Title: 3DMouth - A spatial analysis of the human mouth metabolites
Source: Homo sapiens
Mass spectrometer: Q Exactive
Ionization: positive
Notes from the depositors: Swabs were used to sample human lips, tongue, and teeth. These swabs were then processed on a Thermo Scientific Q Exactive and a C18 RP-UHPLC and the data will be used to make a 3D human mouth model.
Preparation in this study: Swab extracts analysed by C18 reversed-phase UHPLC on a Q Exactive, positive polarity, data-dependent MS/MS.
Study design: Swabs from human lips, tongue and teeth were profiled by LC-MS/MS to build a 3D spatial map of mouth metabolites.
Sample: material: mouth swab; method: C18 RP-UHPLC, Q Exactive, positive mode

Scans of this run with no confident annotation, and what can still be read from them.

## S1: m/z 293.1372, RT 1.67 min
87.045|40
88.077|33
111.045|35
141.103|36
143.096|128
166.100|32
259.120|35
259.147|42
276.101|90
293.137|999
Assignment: Fragments with one fitting formula: 88.077 C4H10NO+, 87.045 C4H7O2+. No confident formula. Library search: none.

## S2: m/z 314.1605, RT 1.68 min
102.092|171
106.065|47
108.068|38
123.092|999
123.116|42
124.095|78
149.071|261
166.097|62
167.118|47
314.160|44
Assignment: No confident formula. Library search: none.

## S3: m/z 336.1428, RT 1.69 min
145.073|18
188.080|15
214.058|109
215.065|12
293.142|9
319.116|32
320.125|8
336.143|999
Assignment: Ion C16H19N5NaO2+, likely [M+Na]+ of C16H19N5O2; structure open. Confidence 0.82.
Peak assignments: 336.143 precursor; 319.116 C16H16N4NaO2+ (NH3 lost); 214.058 C9H9N3NaO2+; 188.080 C8H11N3NaO+

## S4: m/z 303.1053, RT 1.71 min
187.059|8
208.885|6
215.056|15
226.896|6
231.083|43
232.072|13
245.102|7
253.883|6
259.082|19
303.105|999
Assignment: Best ion formula, uncertain: C11H20NaO8+. Confidence 0.55.
Peak assignments: 303.105 precursor; 231.083 C8H16NaO6+ (C3H4O2 lost); 215.056 C9H11O6+ (C2H9NaO2 lost)

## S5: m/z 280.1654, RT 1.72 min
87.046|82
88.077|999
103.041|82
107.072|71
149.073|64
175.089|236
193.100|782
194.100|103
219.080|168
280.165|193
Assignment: Best ion formula, uncertain: C14H22N3O3+. Much of the strong signal is not assigned to this ion.

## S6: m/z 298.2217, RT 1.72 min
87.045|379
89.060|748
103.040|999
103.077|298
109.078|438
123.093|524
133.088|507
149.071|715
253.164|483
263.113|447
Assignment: Best ion formula, uncertain: C13H32NO6+. A better scan would help confirm this. Confidence 0.73.
Peak assignments: 253.164 C11H25O6+ (C2H7N lost); 103.077 C5H11O2+; 103.040 C4H7O3+; 89.060 C4H9O2+; 87.045 C4H7O2+

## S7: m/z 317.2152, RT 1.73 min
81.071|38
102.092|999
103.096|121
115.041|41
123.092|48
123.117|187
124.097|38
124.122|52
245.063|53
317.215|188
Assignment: Ion C16H30NO5+, likely [M+H]+ of C16H29NO5; structure open. The selected precursor is its M+1 isotope peak. Confidence 0.82.

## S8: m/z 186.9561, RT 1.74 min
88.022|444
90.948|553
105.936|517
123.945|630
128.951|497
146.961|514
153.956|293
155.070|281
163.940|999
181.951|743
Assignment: Reads as inorganic or metal-containing ion. Confidence 0.80.

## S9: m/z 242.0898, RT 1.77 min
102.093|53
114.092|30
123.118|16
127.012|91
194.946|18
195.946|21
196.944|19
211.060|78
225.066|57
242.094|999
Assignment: The ion is C11H13N3NaO2+. Another ion of the same compound would help confirm this.

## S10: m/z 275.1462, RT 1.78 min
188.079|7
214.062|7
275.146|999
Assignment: The ion is C11H24NaO6+. Another ion of the same compound would help confirm this.

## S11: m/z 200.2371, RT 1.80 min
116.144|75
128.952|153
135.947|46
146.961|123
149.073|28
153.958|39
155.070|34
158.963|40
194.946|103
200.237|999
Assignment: The ion is C13H30N+. A better scan would help confirm this.

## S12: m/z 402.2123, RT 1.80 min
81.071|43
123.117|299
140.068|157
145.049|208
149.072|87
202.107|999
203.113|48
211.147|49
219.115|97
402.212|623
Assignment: Ion C19H32NO8+, likely [M+H]+ of C19H31NO8; structure open. Class: Carboxylic acids and derivatives. A better scan would help confirm this. Confidence 0.92.
Candidates for C19H31NO8 [M+H]+, with the chance of each: CC1(C)CC(OC(=O)CCC(=O)O)CC(C)(C)N1CCOC(=O)CCC(=O)O (in silico), p=20%; none of these, p=80%
Peak assignments: 402.212 precursor; 219.115 C17H15+; 202.107 C9H16NO4+; 145.049 C6H9O4+; 123.117 C9H15+; 81.071 C6H9+

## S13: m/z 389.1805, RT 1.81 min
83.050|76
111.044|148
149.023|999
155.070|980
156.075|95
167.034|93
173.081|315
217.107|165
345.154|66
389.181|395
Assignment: [M+H]+ of C18H28O9; best candidate, uncertain: 1,4,7,14,17-pentaoxacyclotricosane-8,13,18,23-tetrone, O=C1CCCCC(=O)OCCOC(=O)CCCCC(=O)OCCOCCO1. Confidence 0.65.
Candidates for C18H28O9 [M+H]+, with the chance of each: 1,4,7,14,17-pentaoxacyclotricosane-8,13,18,23-tetrone, O=C1CCCCC(=O)OCCOC(=O)CCCCC(=O)OCCOCCO1, p=65%; none of these, p=35%
Peak assignments: 389.181 precursor; 345.154 C16H25O8+ (C2H4O lost); 217.107 C10H17O5+; 173.081 C8H13O4+; 167.034 C8H7O4+; 149.023 C8H5O3+; 111.044 C6H7O2+; 83.050 C5H7O+

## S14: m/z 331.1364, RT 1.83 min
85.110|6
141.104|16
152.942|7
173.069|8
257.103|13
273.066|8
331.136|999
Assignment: The ion is C13H24NaO8+. Another ion of the same compound would help confirm this.

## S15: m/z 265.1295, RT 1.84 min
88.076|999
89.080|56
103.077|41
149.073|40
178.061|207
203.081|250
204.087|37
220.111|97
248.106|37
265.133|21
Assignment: Ion C12H17N4O3+, likely [M+H]+ of C12H16N4O3; structure open. Confidence 0.87.
Candidates for C12H16N4O3 [M+H]+, with the chance of each: NC(=O)Nc1cccc(NC(=O)N2CCOCC2)c1 (in silico), p=10%; NC(=O)Nc1ccc(NC(=O)N2CCOCC2)cc1 (in silico), p=3%; none of these, p=87%
Peak assignments: 265.133 precursor; 203.081 C11H11N2O2+ (CH6N2O lost); 178.061 C8H8N3O2+ (C4H9NO lost); 149.073 C8H9N2O+; 103.077 C5H11O2+; 88.076 C4H10NO+
